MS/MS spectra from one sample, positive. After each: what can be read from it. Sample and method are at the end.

add_spectrum(id="F1", precursor=310.1087, x=[182.061, 210.056, 210.092, 211.060, 211.096, 236.071, 238.087, 239.090, 240.093, 282.077, 283.081, 310.109], intensity=[9, 32, 22, 4, 4, 3, 100, 16, 3, 68, 13, 49], ion=["C12H8NO+", "C13H8NO2+", "C14H12NO+", "", "", "", "C15H12NO2+", "", "", "C16H12NO4+", "", "C18H16NO4+ precursor"])
Assignment: Tentative composition C18H16NO4+. Confidence 0.58. Eluted at 161 s.

add_spectrum(id="F2", precursor=310.1085, x=[182.061, 210.056, 210.093, 211.059, 211.096, 236.071, 238.087, 239.090, 282.077, 283.080, 310.108], intensity=[12, 31, 28, 3, 5, 3, 100, 16, 62, 14, 55], ion=["C12H8NO+", "C13H8NO2+", "C14H12NO+", "", "", "", "C15H12NO2+", "", "C16H12NO4+", "", "C18H16NO4+ precursor"])
Assignment: Tentative composition C18H16NO4+. Confidence 0.58. Eluted at 163 s.

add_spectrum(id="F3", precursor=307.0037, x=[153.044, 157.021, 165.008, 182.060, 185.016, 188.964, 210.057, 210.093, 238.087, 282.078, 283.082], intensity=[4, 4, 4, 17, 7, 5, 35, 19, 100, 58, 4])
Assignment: Ion formula C10H9ClN4NaO2S+; adduct and structure open. Another ion of the same compound would help confirm this. Some main peaks are unassigned, so the spectrum may be mixed. Eluted at 167 s.

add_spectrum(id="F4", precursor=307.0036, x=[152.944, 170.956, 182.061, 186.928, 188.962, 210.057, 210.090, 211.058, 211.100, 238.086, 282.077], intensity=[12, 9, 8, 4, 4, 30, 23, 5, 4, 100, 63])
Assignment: Ion formula C10H9ClN4NaO2S+; adduct and structure open. Another ion of the same compound would help confirm this. Some main peaks are unassigned, so the spectrum may be mixed. Eluted at 169 s.

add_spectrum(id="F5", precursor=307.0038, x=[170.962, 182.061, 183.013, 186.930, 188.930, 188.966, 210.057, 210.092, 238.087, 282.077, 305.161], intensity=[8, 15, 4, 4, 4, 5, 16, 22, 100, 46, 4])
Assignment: Ion formula C10H9ClN4NaO2S+; adduct and structure open. Another ion of the same compound would help confirm this. Some main peaks are unassigned, so the spectrum may be mixed. Eluted at 172 s.

add_spectrum(id="F6", precursor=333.0637, x=[98.977, 101.951, 105.035, 119.959, 149.060, 150.062, 163.085, 176.991, 179.964, 181.010, 195.001, 196.961, 197.975, 215.986, 275.989, 296.953, 333.064], intensity=[9, 51, 10, 11, 45, 13, 5, 7, 72, 5, 16, 6, 100, 85, 6, 5, 42], ion=["", "", "C7H5O+", "", "C9H9O2+", "", "", "", "", "C10H6NaS+", "", "", "", "", "", "", "C12H14N4NaO4S+ precursor"])
Assignment: [M+Na]+ of C12H14N4O4S, probably Sulfadimethoxine, COc1cc(NS(=O)(=O)c2ccc(N)cc2)nc(OC)n1. Class: Benzene and substituted derivatives. Another ion of the same compound would help confirm this. Confidence 0.74. Eluted at 201 s.

add_spectrum(id="F7", precursor=333.0641, x=[101.951, 105.036, 119.961, 125.060, 137.970, 149.061, 150.063, 155.982, 178.944, 179.963, 194.998, 196.953, 197.976, 213.010, 215.987, 275.997, 333.060], intensity=[37, 7, 30, 5, 9, 36, 5, 8, 6, 39, 6, 5, 86, 7, 100, 6, 20], ion=["", "", "", "", "", "C9H9O2+", "", "", "", "", "", "", "", "", "", "", ""])
Assignment: [M+Na]+ of C12H14N4O4S, probably Sulfadimethoxine, COc1cc(NS(=O)(=O)c2ccc(N)cc2)nc(OC)n1. Class: Benzene and substituted derivatives. Another ion of the same compound would help confirm this. Confidence 0.74. Eluted at 202 s.

add_spectrum(id="F8", precursor=311.0818, x=[92.050, 108.045, 109.049, 110.062, 126.067, 127.050, 141.053, 154.062, 155.069, 156.012, 156.078, 157.016, 157.049, 157.080, 173.059, 218.024, 230.081, 238.086, 245.104, 311.082], intensity=[13, 46, 3, 3, 3, 4, 4, 13, 8, 39, 100, 3, 4, 7, 10, 8, 6, 2, 12, 12], ion=["C6H6N+", "C6H6NO+", "", "", "", "C5H7N2O2+", "", "C6H8N3O2+", "", "C6H6NO2S+", "C6H10N3O2+", "", "", "", "C9H7N3O+•", "C6H8N3O4S+", "", "", "C12H13N4O2+", "C12H15N4O4S+ precursor"])
Assignment: [M+H]+ of C12H14N4O4S, probably Sulfadimethoxine, COc1cc(NS(=O)(=O)c2ccc(N)cc2)nc(OC)n1. Class: Benzene and substituted derivatives. Confidence 0.79. Eluted at 206 s.
Ranked candidates for C12H14N4O4S [M+H]+: Sulfadimethoxine, COc1cc(NS(=O)(=O)c2ccc(N)cc2)nc(OC)n1: 0.79 | sulphamoprine, COc1cc(OC)nc(NS(=O)(=O)c2ccc(N)cc2)n1: 0.09 | Sulfadoxine, COc1ncnc(NS(=O)(=O)c2ccc(N)cc2)c1OC: 0.05 | not listed: 0.07

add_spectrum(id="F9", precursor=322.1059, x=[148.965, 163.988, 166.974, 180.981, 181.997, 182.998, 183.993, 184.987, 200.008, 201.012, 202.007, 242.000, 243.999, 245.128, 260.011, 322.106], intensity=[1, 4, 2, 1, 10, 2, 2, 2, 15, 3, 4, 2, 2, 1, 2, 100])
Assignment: Ion formula C17H17NNaO4+; adduct and structure open. Another ion of the same compound would help confirm this. Eluted at 256 s.

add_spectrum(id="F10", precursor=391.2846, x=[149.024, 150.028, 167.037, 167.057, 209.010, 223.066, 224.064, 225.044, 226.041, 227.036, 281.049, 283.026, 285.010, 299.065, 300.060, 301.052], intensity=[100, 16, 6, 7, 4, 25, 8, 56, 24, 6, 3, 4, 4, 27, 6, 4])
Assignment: Tentatively Dioctyl Phthalate, CCCCCCCCOC(=O)c1ccccc1C(=O)OCCCCCCCC or a related isomer (C24H38O4, [M+H]+). Some main peaks are unassigned, so the spectrum may be mixed. Eluted at 321 s.

add_spectrum(id="F11", precursor=391.2854, x=[149.023, 150.030, 151.031, 167.035, 167.059, 208.036, 223.065, 224.061, 225.045, 226.043, 227.039, 281.050, 297.085, 299.062, 300.066, 301.067], intensity=[100, 6, 3, 4, 4, 3, 22, 7, 37, 10, 8, 6, 3, 16, 4, 5], ion=["C8H5O3+", "", "", "C8H7O4+", "", "", "", "", "", "", "", "", "", "", "", ""])
Assignment: Tentatively Dioctyl Phthalate, CCCCCCCCOC(=O)c1ccccc1C(=O)OCCCCCCCC or a related isomer (C24H38O4, [M+H]+). Class: Benzene and substituted derivatives. Confidence 0.58. Eluted at 322 s.
Ranked candidates for C24H38O4 [M+H]+: Dioctyl Phthalate, CCCCCCCCOC(=O)c1ccccc1C(=O)OCCCCCCCC: 0.05 | 2-hexadecoxycarbonylbenzoic acid, CCCCCCCCCCCCCCCCOC(=O)c1ccccc1C(=O)O: 0.05 | not listed: 0.90

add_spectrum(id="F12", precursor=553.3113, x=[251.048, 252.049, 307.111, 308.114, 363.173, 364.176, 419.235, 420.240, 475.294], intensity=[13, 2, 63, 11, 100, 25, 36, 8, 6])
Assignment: Ranked ion formulas (unconfirmed): C32H45N2O4S+ (score 0.09, explains 97%). Eluted at 343 s.

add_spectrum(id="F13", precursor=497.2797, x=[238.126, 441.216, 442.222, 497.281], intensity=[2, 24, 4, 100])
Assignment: Ion formula C28H43NaO4P+; adduct and structure open. Another ion of the same compound would help confirm this. Eluted at 344 s.

add_spectrum(id="F14", precursor=497.2799, x=[385.154, 413.266, 441.219, 442.225, 495.249, 497.281], intensity=[4, 5, 22, 8, 6, 100], ion=["", "", "C24H35NaO4P+", "", "", "C28H43NaO4P+ precursor"])
Assignment: Ion C28H43NaO4P+, likely [M+Na]+ of C28H43O4P; structure open. Class: Organic phosphoric acids and derivatives. Another ion of the same compound would help confirm this. Confidence 0.84. Eluted at 346 s.

add_spectrum(id="F15", precursor=475.2991, x=[251.048, 252.052, 307.110, 308.112, 309.111, 363.105, 363.173, 364.173, 365.187, 419.228, 475.305], intensity=[93, 13, 100, 14, 5, 4, 86, 27, 5, 15, 7], ion=["C12H12O4P+", "", "C16H20O4P+", "", "", "", "C20H28O4P+", "", "", "", "C28H44O4P+ precursor"])
Assignment: Ion C28H44O4P+, likely [M+H]+ of C28H43O4P; structure open. Class: Organic phosphoric acids and derivatives. Confidence 0.89. Eluted at 349 s.
Ranked candidates for C28H43O4P [M+H]+: bis(2,4-ditert-butylphenyl) hydrogen phosphate, CC(C)(C)c1ccc(OP(=O)(O)Oc2ccc(C(C)(C)C)cc2C(C)(C)C)c(C(C)(C)C)c1: 0.30 | bis(2,6-ditert-butylphenyl) hydrogen phosphate, CC(C)(C)c1cccc(C(C)(C)C)c1OP(=O)(O)Oc1c(C(C)(C)C)cccc1C(C)(C)C: 0.07 | CC(C)(C)CC(C)(C)c1ccc(OP(=O)(O)Oc2ccc(C(C)(C)CC(C)(C)C)cc2)cc1: 0.04 | bis(3,5-ditert-butylphenyl) hydrogen phosphate, CC(C)(C)c1cc(OP(=O)(O)Oc2cc(C(C)(C)C)cc(C(C)(C)C)c2)cc(C(C)(C)C)c1: 0.03 | not listed: 0.56

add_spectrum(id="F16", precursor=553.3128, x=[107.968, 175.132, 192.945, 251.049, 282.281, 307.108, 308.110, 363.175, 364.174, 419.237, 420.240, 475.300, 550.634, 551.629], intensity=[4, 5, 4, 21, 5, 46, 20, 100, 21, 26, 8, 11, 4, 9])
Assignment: Reads as siloxane background ion. This scan alone may not settle the call. Confidence 0.79. Eluted at 354 s.

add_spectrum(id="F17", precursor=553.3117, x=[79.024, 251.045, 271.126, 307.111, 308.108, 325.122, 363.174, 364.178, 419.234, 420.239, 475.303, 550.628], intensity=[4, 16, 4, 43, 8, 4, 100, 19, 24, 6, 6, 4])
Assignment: Reads as siloxane background ion. This scan alone may not settle the call. Confidence 0.93. Eluted at 362 s.

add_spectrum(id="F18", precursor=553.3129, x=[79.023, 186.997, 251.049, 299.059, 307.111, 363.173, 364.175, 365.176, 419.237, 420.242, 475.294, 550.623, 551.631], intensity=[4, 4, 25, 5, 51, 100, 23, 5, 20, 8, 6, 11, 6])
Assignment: Reads as siloxane background ion. This scan alone may not settle the call. Confidence 0.87. Eluted at 363 s.

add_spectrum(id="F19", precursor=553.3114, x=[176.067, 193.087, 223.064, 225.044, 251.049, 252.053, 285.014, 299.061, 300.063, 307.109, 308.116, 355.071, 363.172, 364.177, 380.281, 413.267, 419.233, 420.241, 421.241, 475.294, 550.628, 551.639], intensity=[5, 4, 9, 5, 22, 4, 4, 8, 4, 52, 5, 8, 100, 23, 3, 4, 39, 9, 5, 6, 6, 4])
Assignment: Reads as siloxane background ion. This scan alone may not settle the call. Confidence 0.93. Eluted at 365 s.

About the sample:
Instrument: impact HD
This injection: run type: pooled QC
Project: Mixture of 33 substrates commonly found in diet - Stability test
Repository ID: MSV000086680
